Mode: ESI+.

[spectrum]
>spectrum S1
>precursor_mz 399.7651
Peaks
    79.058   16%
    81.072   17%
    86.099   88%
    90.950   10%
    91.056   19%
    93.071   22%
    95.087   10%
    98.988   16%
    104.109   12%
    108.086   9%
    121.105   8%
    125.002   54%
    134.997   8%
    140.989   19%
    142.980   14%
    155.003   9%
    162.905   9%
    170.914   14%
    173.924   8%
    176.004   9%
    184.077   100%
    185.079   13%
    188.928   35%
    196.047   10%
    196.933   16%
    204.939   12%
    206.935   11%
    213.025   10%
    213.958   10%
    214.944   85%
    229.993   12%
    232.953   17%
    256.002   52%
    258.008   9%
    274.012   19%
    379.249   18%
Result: Unassigned. RT = 280 s

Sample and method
Instrument: maXis
Preparation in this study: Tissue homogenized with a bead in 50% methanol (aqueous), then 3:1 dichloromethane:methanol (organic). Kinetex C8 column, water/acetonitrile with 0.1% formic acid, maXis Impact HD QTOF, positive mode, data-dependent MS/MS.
Study design: Mice were infected with Leishmania major in the footpad, and infected and uninfected footpad tissue was collected to profile host metabolite changes in cutaneous leishmaniasis. Tissue was extracted with aqueous and organic solvents and analysed by untargeted LC-MS/MS.
Run type: pooled QC
Data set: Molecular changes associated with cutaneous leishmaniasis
Keywords: Leishmania major, cutaneous leishmaniasis, footpads, cell culture, parasite
Repository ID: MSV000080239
